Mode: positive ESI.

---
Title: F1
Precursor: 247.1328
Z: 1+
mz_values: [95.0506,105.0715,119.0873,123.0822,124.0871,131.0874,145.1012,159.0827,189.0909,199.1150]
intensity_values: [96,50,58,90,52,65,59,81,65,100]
By mass alone: 145.1012 C11H13+, 124.0871 C6H10N3+. No confident formula. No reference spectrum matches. Retention time: 123 s.

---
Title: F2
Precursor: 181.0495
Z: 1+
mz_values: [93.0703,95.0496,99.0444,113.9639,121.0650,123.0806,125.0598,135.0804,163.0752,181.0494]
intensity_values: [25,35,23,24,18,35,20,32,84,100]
Composition C9H9O4+; not identified further. Retention time: 124 s.

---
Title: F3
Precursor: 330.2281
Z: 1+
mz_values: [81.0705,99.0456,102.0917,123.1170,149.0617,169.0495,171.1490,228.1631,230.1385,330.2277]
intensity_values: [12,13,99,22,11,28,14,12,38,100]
Tentative composition C17H32NO5+. This scan alone may not settle the call. Confidence 0.70. Retention time: 124 s.
Candidates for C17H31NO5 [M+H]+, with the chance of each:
  CCOC(=O)CCC(=O)OC1CC(C)(C)N(CCO)C(C)(C)C1 (in silico): 0.12
  not listed: 0.88
Peaks:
  81.0705 C6H9+
  102.0917 C5H12NO+
  123.1170 C9H15+
  169.0495 C8H9O4+ (C9H23NO lost)
  230.1385 C11H20NO4+ (C6H12O lost)
  330.2277 C17H32NO5+ (precursor)

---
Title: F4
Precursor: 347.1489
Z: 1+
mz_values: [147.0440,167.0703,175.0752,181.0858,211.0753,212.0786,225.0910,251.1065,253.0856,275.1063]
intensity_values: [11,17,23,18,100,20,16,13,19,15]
Tentatively Oc1ccc2cc1-c1cc(ccc1O)CC(O)C(O)CC(O)C(O)C2 or a related isomer (C19H22O6, [M+H]+). Confidence 0.51. Retention time: 125 s.
Candidates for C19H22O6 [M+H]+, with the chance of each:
  Oc1ccc2cc1-c1cc(ccc1O)CC(O)C(O)CC(O)C(O)C2: 0.35
  Oc1ccc2cc1-c1cc(ccc1O)CC(O)C(O)C(O)CC(O)C2: 0.08
  not listed: 0.57
Peaks:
  147.0440 C9H7O2+
  167.0703 C9H11O3+ (C10H12O3 lost)
  175.0752 C11H11O2+ (C8H12O4 lost)
  181.0858 C10H13O3+ (C9H10O3 lost)
  211.0753 C14H11O2+ (C5H12O4 lost)
  225.0910 C15H13O2+ (C4H10O4 lost)
  251.1065 C17H15O2+ (C2H8O4 lost)
  253.0856 C16H13O3+ (C3H10O3 lost)
  275.1063 C19H15O2+ (H8O4 lost)

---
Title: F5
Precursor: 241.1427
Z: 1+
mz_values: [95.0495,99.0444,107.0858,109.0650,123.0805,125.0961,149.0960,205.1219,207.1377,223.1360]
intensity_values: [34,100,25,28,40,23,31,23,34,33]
Ion C13H21O4+, likely [M+H]+ of C13H20O4; structure open. Confidence 0.84. Retention time: 127 s.
Peaks:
  95.0495 C6H7O+ (C7H14O3 lost)
  99.0444 C5H7O2+ (C8H14O2 lost)
  107.0858 C8H11+ (C5H10O4 lost)
  109.0650 C7H9O+ (C6H12O3 lost)
  149.0960 C10H13O+ (C3H8O3 lost)
  205.1219 C13H17O2+ (2 H2O lost)

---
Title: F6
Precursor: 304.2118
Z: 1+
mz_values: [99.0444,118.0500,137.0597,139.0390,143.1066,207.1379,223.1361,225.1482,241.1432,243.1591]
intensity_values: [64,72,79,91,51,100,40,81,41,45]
Tentative composition C15H30NO5+. This scan alone may not settle the call. Confidence 0.72. Retention time: 127 s.
Candidates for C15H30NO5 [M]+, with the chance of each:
  C[N+](C)(CCO)CCOC(=O)CCCCCCCC(=O)O (in silico): 0.11
  not listed: 0.89
Peaks:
  99.0444 C5H7O2+
  118.0500 C4H8NO3+ (C11H22O2 lost)
  137.0597 C8H9O2+ (C7H21NO3 lost)
  139.0390 C7H7O3+ (C8H23NO2 lost)
  143.1066 C8H15O2+ (C7H15NO3 lost)
  207.1379 C13H19O2+ (C2H11NO3 lost)
  225.1482 C13H21O3+ (C2H9NO2 lost)
  241.1432 C13H21O4+ (C2H9NO lost)
  243.1591 C13H23O4+ (C2H7NO lost)

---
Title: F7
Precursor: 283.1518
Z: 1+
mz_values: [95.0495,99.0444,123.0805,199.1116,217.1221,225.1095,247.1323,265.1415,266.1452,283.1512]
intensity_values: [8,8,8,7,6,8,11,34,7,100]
Ion C13H24NaO5+, likely [M+Na]+ of C13H24O5; structure open. This scan alone may not settle the call. Confidence 0.74. Retention time: 128 s.
Peaks:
  95.0495 C6H7O+ (C7H17NaO4 lost)
  99.0444 C5H7O2+ (C8H17NaO3 lost)
  225.1095 C10H18NaO4+ (C3H6O lost)
  265.1415 C13H22NaO4+ (H2O lost)
  283.1512 C13H24NaO5+ (precursor)

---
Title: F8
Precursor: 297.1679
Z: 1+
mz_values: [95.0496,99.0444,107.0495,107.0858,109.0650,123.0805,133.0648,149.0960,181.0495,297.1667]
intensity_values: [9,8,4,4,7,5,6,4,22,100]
Tentative composition C14H26NaO5+. Confidence 0.68. Retention time: 129 s.
Peaks:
  95.0496 C6H7O+
  99.0444 C5H7O2+ (C9H19NaO3 lost)
  107.0495 C7H7O+ (C7H19NaO4 lost)
  107.0858 C8H11+ (C6H15NaO5 lost)
  109.0650 C7H9O+ (C7H17NaO4 lost)
  133.0648 C9H9O+ (C5H17NaO4 lost)
  149.0960 C10H13O+ (C4H13NaO4 lost)
  297.1667 C14H26NaO5+ (precursor)

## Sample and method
Source given for the study: environmental samples
MS platform: Q-Exactive
Preparation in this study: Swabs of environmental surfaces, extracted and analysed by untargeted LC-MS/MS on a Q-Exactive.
Sample: setting: human habitat; material: environmental swab
Project: MS Human Habitat Group 2
Tags: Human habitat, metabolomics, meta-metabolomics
